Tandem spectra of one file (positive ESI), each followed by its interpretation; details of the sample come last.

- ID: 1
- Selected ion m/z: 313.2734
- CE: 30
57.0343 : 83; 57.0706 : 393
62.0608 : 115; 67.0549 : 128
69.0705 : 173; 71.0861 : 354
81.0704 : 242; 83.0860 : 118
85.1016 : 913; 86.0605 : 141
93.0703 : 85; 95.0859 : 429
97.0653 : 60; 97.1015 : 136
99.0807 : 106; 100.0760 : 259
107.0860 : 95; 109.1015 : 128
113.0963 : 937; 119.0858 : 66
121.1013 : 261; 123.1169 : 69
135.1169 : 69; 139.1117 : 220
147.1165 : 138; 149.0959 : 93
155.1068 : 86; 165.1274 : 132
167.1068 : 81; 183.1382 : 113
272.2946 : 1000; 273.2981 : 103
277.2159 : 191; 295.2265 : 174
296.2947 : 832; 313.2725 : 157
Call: The ion is C19H37O3+. (p = 1.00) The spectrum may be mixed. Eluted at 789 s.
Peaks:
- 57.0343 C3H5O+
- 57.0706 C4H9+
- 67.0549 C5H7+
- 69.0705 C5H9+
- 71.0861 C5H11+
- 81.0704 C6H9+
- 83.0860 C6H11+
- 85.1016 C6H13+
- 93.0703 C7H9+
- 95.0859 C7H11+
- 97.0653 C6H9O+
- 97.1015 C7H13+
- 99.0807 C6H11O+
- 107.0860 C8H11+
- 109.1015 C8H13+
- 113.0963 C7H13O+
- 119.0858 C9H11+ (loss of C10H26O3)
- 121.1013 C9H13+ (loss of C10H24O3)
- 123.1169 C9H15+ (loss of C10H22O3)
- 135.1169 C10H15+ (loss of C9H22O3)
- 139.1117 C9H15O+ (loss of C10H22O2)
- 147.1165 C11H15+ (loss of C8H22O3)
- 149.0959 C10H13O+ (loss of C9H24O2)
- 155.1068 C9H15O2+ (loss of C10H22O)
- 165.1274 C11H17O+ (loss of C8H20O2)
- 167.1068 C10H15O2+ (loss of C9H22O)
- 183.1382 C11H19O2+ (loss of C8H18O)
- 313.2725 precursor

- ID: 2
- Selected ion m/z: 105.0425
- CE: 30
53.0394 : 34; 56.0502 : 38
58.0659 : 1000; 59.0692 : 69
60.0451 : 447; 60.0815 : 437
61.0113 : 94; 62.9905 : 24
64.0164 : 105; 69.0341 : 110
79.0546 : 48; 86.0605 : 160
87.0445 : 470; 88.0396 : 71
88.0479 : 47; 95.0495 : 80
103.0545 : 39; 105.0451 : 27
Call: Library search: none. No formula scored well. By mass alone: 88.0396 C3H6NO2+, 60.0451 C2H6NO+. Eluted at 789 s.

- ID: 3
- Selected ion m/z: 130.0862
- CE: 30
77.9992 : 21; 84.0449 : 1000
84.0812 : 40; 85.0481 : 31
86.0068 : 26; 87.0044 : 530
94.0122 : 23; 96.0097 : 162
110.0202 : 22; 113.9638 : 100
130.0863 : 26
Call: Ion formula probably C6H12NO2+. Possibly formed in the source. (p = 0.83) The spectrum may be mixed. Eluted at 789 s.
Peaks:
- 84.0449 C4H6NO+ (loss of C2H6O)
- 84.0812 C5H10N+ (loss of CH2O2)
- 130.0863 precursor

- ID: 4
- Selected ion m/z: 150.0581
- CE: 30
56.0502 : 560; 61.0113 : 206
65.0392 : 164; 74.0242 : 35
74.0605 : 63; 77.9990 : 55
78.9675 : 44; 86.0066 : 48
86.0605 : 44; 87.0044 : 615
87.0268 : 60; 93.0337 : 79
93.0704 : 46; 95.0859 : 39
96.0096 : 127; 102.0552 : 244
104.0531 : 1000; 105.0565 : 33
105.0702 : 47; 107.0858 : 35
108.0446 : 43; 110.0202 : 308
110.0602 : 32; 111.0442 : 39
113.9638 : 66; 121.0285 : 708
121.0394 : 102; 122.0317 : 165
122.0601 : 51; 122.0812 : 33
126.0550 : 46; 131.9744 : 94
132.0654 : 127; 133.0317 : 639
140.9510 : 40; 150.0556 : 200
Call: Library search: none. No formula scored well. Precursor loses NH3 to 133.0317, CH2O2 to 104.0531. By mass alone: 102.0552 C4H8NO2+, 74.0605 C3H8NO+. The spectrum may be mixed. Eluted at 790 s.

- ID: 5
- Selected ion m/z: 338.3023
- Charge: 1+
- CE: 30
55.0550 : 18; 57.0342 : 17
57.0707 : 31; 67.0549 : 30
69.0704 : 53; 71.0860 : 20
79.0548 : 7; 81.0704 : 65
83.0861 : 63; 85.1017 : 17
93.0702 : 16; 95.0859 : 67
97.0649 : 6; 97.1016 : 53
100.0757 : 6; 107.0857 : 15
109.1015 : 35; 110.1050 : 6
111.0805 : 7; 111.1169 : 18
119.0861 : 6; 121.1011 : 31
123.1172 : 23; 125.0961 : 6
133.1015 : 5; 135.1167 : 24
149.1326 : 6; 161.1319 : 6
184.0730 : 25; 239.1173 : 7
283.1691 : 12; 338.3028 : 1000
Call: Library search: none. No formula scored well. By mass alone: 135.1167 C10H15+, 133.1015 C10H13+, 125.0961 C8H13O+, 123.1172 C9H15+, 121.1011 C9H13+, 119.0861 C9H11+, 111.1169 C8H15+, 111.0805 C7H11O+, 109.1015 C8H13+, 107.0857 C8H11+, 100.0757 C5H10NO+, 97.1016 C7H13+, 97.0649 C6H9O+, 95.0859 C7H11+, 93.0702 C7H9+, 85.1017 C6H13+, 83.0861 C6H11+, 81.0704 C6H9+, 79.0548 C6H7+, 71.0860 C5H11+, 69.0704 C5H9+, 67.0549 C5H7+, 57.0342 C3H5O+, 55.0550 C4H7+. Eluted at 790 s.

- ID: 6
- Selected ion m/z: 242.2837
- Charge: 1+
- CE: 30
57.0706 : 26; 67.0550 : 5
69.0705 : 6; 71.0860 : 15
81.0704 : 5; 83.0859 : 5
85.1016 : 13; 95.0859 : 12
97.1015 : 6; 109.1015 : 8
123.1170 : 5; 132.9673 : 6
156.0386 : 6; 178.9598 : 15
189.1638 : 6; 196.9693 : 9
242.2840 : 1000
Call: The ion is C16H36N+. Eluted at 792 s.

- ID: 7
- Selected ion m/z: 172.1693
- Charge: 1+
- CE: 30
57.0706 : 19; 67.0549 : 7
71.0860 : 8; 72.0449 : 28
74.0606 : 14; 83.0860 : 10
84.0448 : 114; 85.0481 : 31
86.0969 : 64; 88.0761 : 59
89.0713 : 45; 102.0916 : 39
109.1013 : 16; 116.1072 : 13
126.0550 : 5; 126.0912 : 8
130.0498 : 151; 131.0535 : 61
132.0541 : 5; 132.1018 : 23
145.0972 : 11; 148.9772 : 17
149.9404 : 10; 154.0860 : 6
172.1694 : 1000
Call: C10H22NO+; most likely C10H21NO as [M+H]+. No structure assigned. Eluted at 793 s.

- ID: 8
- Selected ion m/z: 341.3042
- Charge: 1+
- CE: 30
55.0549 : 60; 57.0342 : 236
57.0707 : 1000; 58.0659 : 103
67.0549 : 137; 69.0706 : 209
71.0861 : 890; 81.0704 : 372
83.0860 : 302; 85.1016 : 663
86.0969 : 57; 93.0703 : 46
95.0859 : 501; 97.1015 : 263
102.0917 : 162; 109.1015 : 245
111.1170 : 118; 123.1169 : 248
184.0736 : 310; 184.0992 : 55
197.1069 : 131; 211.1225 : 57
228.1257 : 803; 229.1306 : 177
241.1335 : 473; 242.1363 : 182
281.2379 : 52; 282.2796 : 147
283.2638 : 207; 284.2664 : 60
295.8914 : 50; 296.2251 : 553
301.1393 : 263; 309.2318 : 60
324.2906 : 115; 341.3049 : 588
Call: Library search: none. No formula scored well. By mass alone: 123.1169 C9H15+, 111.1170 C8H15+, 109.1015 C8H13+, 102.0917 C5H12NO+, 97.1015 C7H13+, 95.0859 C7H11+, 86.0969 C5H12N+, 85.1016 C6H13+, 83.0860 C6H11+, 81.0704 C6H9+, 71.0861 C5H11+, 69.0706 C5H9+, 67.0549 C5H7+, 57.0342 C3H5O+, 55.0549 C4H7+. Eluted at 794 s.

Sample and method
Organism or sample type: Mus musculus
Acquired on: Thermo Q Exactive Orbitrap
Study design: Mice underwent unilateral renal ischemia-reperfusion (UIR) or sham surgery, then received FG4592 or vehicle daily for 18 days. Kidney metabolomes at day 21 were compared to study the AKI to CKD transition and the effect of FG4592.
Time: day 21 after surgery
Method: positive mode
Material: kidney
Treatment: sham surgery
Strain: C57BL/6
Project: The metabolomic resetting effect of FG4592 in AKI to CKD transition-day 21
